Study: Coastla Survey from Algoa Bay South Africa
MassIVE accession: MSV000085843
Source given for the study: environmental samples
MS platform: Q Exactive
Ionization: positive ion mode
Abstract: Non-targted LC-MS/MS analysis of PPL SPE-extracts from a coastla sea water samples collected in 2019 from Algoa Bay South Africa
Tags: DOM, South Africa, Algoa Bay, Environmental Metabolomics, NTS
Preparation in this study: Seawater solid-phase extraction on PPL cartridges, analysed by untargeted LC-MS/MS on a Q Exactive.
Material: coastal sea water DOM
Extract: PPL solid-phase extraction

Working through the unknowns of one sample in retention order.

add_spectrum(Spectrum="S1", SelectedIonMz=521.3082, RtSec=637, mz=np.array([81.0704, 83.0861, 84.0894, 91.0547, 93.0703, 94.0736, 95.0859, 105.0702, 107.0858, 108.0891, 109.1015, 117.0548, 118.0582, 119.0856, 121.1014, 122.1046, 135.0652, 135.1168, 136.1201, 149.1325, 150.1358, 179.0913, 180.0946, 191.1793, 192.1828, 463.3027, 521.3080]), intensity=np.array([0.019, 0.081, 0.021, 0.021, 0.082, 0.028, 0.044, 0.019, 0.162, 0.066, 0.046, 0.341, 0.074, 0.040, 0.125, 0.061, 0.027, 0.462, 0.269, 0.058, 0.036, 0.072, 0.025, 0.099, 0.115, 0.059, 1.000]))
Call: Ion C27H46NaO8+, likely [M+Na]+ of C27H46O8; structure open. Another ion of the same compound would help confirm this.
Peaks:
81.0704 = C6H9+
83.0861 = C6H11+
91.0547 = C7H7+
93.0703 = C7H9+
95.0859 = C7H11+
105.0702 = C8H9+
107.0858 = C8H11+
109.1015 = C8H13+
117.0548 = C5H9O3+
119.0856 = C9H11+
121.1014 = C9H13+
135.0652 = C5H11O4+
135.1168 = C10H15+
149.1325 = C11H17+
179.0913 = C7H15O5+
191.1793 = C14H23+
463.3027 = C25H44NaO6+
521.3080 = C27H46NaO8+ (precursor)

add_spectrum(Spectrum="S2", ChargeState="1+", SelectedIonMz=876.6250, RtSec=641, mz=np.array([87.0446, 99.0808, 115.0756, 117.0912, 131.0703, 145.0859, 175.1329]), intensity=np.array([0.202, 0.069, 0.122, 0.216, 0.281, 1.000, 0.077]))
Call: Small ions: 145.0859 C7H13O3+, 131.0703 C6H11O3+, 117.0912 C6H13O2+, 115.0756 C6H11O2+, 99.0808 C6H11O+, 87.0446 C4H7O2+.

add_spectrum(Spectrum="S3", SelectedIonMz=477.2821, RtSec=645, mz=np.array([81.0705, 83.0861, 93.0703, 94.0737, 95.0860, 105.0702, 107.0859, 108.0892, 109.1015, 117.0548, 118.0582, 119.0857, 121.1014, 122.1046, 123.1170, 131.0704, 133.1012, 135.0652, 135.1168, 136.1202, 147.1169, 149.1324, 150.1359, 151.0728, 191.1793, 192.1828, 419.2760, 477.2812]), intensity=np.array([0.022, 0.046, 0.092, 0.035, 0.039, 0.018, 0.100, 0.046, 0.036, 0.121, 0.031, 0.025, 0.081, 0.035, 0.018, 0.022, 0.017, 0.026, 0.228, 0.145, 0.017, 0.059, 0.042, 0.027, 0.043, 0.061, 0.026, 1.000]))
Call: Tentatively CCCCCCCCCc1ccc(OCCOCCOCCOCCOCC(=O)O)cc1 or a related isomer (C25H42O7, [M+Na]+). Another ion of the same compound would help confirm this.
Peaks:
81.0705 = C6H9+
83.0861 = C6H11+
93.0703 = C7H9+
95.0860 = C7H11+
105.0702 = C8H9+
107.0859 = C8H11+
109.1015 = C8H13+
117.0548 = C5H9O3+
119.0857 = C9H11+
121.1014 = C9H13+
123.1170 = C9H15+
131.0704 = C6H11O3+
133.1012 = C10H13+
135.0652 = C5H11O4+
135.1168 = C10H15+
147.1169 = C11H15+
149.1324 = C11H17+
151.0728 = C7H12NaO2+
191.1793 = C14H23+
419.2760 = C23H40NaO5+
477.2812 = C25H42NaO7+ (precursor)

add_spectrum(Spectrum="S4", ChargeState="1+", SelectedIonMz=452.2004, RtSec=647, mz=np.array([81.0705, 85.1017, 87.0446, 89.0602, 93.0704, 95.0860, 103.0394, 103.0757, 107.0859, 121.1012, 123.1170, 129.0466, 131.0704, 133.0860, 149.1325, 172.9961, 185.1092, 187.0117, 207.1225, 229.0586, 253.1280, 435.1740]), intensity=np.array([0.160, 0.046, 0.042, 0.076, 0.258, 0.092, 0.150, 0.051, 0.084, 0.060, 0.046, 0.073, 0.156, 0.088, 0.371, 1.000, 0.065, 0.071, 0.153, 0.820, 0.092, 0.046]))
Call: Small ions: 149.1325 C11H17+, 133.0860 C6H13O3+, 131.0704 C6H11O3+, 121.1012 C9H13+, 107.0859 C8H11+, 103.0757 C5H11O2+, 103.0394 C4H7O3+, 95.0860 C7H11+, 93.0704 C7H9+.

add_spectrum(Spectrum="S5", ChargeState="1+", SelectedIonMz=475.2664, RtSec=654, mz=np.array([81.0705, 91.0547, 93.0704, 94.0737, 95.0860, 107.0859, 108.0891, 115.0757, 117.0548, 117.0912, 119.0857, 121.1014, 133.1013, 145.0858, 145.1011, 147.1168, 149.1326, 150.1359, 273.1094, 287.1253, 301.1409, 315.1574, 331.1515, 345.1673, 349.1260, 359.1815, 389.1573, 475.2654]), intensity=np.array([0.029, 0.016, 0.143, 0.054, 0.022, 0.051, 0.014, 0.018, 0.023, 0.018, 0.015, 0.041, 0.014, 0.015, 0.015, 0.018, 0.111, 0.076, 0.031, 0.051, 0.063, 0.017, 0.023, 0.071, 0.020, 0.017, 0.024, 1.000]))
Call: Ion formula probably C25H40NaO7+.
Peaks:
81.0705 = C6H9+
91.0547 = C7H7+
93.0704 = C7H9+
95.0860 = C7H11+
107.0859 = C8H11+
115.0757 = C6H11O2+
117.0548 = C5H9O3+
117.0912 = C6H13O2+
119.0857 = C9H11+
121.1014 = C9H13+
133.1013 = C10H13+
145.0858 = C7H13O3+
145.1011 = C11H13+
147.1168 = C11H15+
149.1326 = C11H17+
273.1094 = C14H18NaO4+
287.1253 = C15H20NaO4+
301.1409 = C16H22NaO4+
315.1574 = C17H24NaO4+
331.1515 = C17H24NaO5+
345.1673 = C18H26NaO5+
349.1260 = C16H22NaO7+
389.1573 = C19H26NaO7+
475.2654 = C25H40NaO7+ (precursor)

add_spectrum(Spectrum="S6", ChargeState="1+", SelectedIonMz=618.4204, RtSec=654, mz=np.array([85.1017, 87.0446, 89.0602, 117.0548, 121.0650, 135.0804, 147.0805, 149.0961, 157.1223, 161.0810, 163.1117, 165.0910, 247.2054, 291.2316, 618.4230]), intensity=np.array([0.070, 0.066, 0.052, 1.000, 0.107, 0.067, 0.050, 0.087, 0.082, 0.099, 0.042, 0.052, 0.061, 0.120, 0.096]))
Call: Tentatively CCCCCCCCCc1ccc(OCCOCCOCCOCCOCCOCCOCCOCC(=O)OC)cc1 or a related isomer (C32H56O10, [M+NH4]+).
Candidates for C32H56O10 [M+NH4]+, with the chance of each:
CCCCCCCCCc1ccc(OCCOCCOCCOCCOCCOCCOCCOCC(=O)OC)cc1: 0.35
CCCCCCCCCc1ccc(OCCOCCOCCOCCOCCOCCOCCOCCC(=O)O)cc1: 0.07
none of these: 0.58
Peaks:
85.1017 = C6H13+
87.0446 = C4H7O2+
89.0602 = C4H9O2+
117.0548 = C5H9O3+
121.0650 = C8H9O+
135.0804 = C9H11O+
147.0805 = C10H11O+
149.0961 = C10H13O+
157.1223 = C9H17O2+
161.0810 = C7H13O4+
163.1117 = C11H15O+
165.0910 = C10H13O2+
247.2054 = C17H27O+
291.2316 = C19H31O2+
618.4230 = C32H60NO10+ (precursor)

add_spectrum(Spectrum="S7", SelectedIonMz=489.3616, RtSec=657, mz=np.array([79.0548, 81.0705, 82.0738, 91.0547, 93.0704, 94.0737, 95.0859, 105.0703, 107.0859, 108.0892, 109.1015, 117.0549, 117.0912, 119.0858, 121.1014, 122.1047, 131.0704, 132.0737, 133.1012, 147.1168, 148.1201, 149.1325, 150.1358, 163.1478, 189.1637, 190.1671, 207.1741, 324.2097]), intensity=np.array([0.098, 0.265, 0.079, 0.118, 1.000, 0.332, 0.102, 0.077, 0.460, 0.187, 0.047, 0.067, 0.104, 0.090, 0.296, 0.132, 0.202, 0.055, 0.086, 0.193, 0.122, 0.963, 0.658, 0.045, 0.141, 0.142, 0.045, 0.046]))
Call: Small ions: 149.1325 C11H17+, 147.1168 C11H15+, 133.1012 C10H13+, 131.0704 C6H11O3+, 121.1014 C9H13+, 119.0858 C9H11+, 117.0912 C6H13O2+, 117.0549 C5H9O3+, 107.0859 C8H11+, 105.0703 C8H9+, 95.0859 C7H11+, 93.0704 C7H9+, 91.0547 C7H7+.

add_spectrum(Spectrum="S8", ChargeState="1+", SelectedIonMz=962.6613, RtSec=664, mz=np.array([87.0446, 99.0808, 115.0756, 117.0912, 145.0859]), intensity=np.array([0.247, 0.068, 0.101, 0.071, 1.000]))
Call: Small ions: 145.0859 C7H13O3+, 117.0912 C6H13O2+, 115.0756 C6H11O2+, 99.0808 C6H11O+.

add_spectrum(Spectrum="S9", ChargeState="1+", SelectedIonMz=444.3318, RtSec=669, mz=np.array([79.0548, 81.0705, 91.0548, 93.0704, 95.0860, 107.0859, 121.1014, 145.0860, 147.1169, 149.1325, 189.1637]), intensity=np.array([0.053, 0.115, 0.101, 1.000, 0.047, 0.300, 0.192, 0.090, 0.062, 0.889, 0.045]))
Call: Ion C24H46NO6+, likely [M+NH4]+ of C24H42O6; structure open.
Peaks:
79.0548 = C6H7+
81.0705 = C6H9+
91.0548 = C7H7+
93.0704 = C7H9+
95.0860 = C7H11+
107.0859 = C8H11+
121.1014 = C9H13+
145.0860 = C7H13O3+
147.1169 = C11H15+
149.1325 = C11H17+
189.1637 = C14H21+

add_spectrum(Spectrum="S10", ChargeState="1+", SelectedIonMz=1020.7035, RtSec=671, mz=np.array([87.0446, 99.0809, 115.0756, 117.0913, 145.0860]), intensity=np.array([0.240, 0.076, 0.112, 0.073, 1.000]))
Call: Small ions: 145.0860 C7H13O3+, 117.0913 C6H13O2+, 115.0756 C6H11O2+, 99.0809 C6H11O+.

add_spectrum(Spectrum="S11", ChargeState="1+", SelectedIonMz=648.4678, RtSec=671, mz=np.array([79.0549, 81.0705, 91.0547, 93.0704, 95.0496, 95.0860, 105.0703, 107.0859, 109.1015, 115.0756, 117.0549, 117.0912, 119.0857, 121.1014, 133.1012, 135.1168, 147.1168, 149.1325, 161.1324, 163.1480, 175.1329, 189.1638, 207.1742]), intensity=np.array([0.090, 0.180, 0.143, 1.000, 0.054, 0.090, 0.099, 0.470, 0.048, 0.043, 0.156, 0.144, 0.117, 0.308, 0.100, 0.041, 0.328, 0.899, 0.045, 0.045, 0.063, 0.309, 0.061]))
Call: Formula candidates: C34H66NO10+ (92% of fragment height). Under C34H66NO10+: assigned ions: 207.1742 C14H23O+, 189.1638 C14H21+, 175.1329 C9H19O3+, 163.1480 C12H19+, 161.1324 C12H17+, 149.1325 C11H17+, 147.1168 C11H15+, 135.1168 C10H15+, 133.1012 C10H13+, 121.1014 C9H13+, 119.0857 C9H11+, 117.0912 C6H13O2+, 117.0549 C5H9O3+, 115.0756 C6H11O2+, 109.1015 C8H13+, 107.0859 C8H11+, 105.0703 C8H9+, 95.0860 C7H11+, 95.0496 C6H7O+, 93.0704 C7H9+, 91.0547 C7H7+, 81.0705 C6H9+, 79.0549 C6H7+.

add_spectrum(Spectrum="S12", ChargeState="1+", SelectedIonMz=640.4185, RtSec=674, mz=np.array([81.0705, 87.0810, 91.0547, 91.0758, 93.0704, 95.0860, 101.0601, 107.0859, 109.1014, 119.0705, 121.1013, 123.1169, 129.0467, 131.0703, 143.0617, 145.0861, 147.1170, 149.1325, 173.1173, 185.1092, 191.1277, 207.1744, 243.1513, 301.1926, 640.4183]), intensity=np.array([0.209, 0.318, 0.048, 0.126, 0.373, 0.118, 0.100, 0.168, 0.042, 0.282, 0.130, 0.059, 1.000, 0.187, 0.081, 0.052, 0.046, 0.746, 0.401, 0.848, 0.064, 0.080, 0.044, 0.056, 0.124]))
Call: Small ions: 173.1173 C9H17O3+, 149.1325 C11H17+, 145.0861 C7H13O3+, 131.0703 C6H11O3+, 123.1169 C9H15+, 121.1013 C9H13+, 119.0705 C5H11O3+, 107.0859 C8H11+, 101.0601 C5H9O2+, 95.0860 C7H11+, 93.0704 C7H9+, 91.0758 C4H11O2+, 87.0810 C5H11O+. Formula candidates: C31H63NO10P+ (95% of fragment height).

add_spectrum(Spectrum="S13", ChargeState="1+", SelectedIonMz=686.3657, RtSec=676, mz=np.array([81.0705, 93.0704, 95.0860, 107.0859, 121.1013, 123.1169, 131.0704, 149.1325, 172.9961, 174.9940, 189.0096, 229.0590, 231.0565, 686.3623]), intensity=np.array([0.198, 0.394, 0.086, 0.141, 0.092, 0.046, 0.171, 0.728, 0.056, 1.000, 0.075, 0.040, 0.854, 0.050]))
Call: Small ions: 149.1325 C11H17+, 131.0704 C6H11O3+, 121.1013 C9H13+, 107.0859 C8H11+, 95.0860 C7H11+, 93.0704 C7H9+. Formula candidates: C34H57NO11P+ (86% of fragment height).

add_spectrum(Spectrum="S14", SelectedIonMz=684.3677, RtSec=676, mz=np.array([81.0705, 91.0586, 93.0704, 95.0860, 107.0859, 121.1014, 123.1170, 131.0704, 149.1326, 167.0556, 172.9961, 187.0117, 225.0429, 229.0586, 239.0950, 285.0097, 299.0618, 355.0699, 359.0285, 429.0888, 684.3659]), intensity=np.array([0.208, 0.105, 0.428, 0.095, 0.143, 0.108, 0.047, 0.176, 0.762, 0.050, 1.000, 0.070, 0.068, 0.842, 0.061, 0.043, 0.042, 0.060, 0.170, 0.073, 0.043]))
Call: Small ions: 149.1326 C11H17+, 131.0704 C6H11O3+, 121.1014 C9H13+, 107.0859 C8H11+, 95.0860 C7H11+, 93.0704 C7H9+.

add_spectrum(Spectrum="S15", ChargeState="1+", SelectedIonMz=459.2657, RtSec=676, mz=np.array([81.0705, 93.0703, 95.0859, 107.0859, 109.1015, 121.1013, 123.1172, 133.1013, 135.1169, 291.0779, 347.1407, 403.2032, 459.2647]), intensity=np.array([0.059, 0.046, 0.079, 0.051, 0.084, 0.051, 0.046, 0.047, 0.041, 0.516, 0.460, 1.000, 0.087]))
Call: Ion formula probably C27H40O4P+.
Peaks:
81.0705 = C6H9+
93.0703 = C7H9+
95.0859 = C7H11+
107.0859 = C8H11+
109.1015 = C8H13+
121.1013 = C9H13+
123.1172 = C9H15+
133.1013 = C10H13+
135.1169 = C10H15+
291.0779 = C15H16O4P+
347.1407 = C19H24O4P+
403.2032 = C23H32O4P+
459.2647 = C27H40O4P+ (precursor)

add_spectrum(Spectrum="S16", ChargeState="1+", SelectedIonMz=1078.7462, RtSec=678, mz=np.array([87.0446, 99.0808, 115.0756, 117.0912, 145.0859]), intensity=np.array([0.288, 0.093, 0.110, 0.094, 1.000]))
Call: Small ions: 145.0859 C7H13O3+, 117.0912 C6H13O2+, 115.0756 C6H11O2+, 99.0808 C6H11O+.

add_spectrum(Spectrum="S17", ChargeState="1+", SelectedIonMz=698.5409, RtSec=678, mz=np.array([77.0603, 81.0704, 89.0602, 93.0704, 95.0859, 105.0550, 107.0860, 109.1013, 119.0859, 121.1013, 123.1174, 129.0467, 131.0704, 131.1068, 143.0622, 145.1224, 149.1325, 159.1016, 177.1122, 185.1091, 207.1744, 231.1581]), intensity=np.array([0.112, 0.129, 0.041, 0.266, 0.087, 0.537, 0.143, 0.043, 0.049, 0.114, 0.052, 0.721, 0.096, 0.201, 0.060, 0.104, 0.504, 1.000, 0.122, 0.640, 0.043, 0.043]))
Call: Small ions: 159.1016 C8H15O3+, 149.1325 C11H17+, 145.1224 C8H17O2+, 131.1068 C7H15O2+, 131.0704 C6H11O3+, 121.1013 C9H13+, 107.0860 C8H11+, 105.0550 C4H9O3+, 95.0859 C7H11+, 93.0704 C7H9+.

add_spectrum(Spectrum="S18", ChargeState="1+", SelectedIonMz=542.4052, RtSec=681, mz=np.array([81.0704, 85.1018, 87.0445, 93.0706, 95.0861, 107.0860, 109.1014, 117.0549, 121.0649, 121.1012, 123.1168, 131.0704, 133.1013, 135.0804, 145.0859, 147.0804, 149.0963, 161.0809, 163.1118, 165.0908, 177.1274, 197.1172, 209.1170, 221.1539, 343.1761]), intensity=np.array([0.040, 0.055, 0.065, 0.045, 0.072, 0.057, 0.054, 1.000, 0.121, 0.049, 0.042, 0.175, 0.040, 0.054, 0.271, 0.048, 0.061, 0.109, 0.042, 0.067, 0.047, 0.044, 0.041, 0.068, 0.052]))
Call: Formula candidates: C30H56NO7+ (88% of fragment height). Under C30H56NO7+: peaks explained: 343.1761 C17H27O7+, 221.1539 C14H21O2+, 209.1170 C12H17O3+, 197.1172 C11H17O3+, 177.1274 C12H17O+, 165.0908 C10H13O2+, 163.1118 C11H15O+, 161.0809 C7H13O4+, 149.0963 C10H13O+, 147.0804 C10H11O+, 145.0859 C7H13O3+, 135.0804 C9H11O+, 133.1013 C10H13+, 131.0704 C6H11O3+, 123.1168 C9H15+, 121.1012 C9H13+, 121.0649 C8H9O+, 117.0549 C5H9O3+, 109.1014 C8H13+, 107.0860 C8H11+, 95.0861 C7H11+, 93.0706 C7H9+, 87.0445 C4H7O2+, 85.1018 C6H13+, 81.0704 C6H9+.

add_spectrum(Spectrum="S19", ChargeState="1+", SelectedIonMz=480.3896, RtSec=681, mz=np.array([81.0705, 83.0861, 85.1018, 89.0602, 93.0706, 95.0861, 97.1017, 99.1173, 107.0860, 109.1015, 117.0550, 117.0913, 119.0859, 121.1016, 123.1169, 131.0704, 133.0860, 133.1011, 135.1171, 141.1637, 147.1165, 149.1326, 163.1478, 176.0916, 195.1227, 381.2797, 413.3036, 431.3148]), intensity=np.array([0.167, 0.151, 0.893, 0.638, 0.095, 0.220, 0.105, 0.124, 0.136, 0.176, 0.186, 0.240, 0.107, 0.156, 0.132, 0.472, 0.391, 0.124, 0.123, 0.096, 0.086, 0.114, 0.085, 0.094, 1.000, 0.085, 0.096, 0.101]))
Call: Small ions: 163.1478 C12H19+, 149.1326 C11H17+, 147.1165 C11H15+, 141.1637 C10H21+, 135.1171 C10H15+, 133.1011 C10H13+, 133.0860 C6H13O3+, 131.0704 C6H11O3+, 123.1169 C9H15+, 121.1016 C9H13+, 119.0859 C9H11+, 117.0913 C6H13O2+, 117.0550 C5H9O3+, 109.1015 C8H13+, 107.0860 C8H11+, 99.1173 C7H15+, 97.1017 C7H13+, 95.0861 C7H11+, 89.0602 C4H9O2+. Commonly read as 133.0860 (polyethylene glycol unit), 89.0602 (polyethylene glycol unit), though other structures fit.
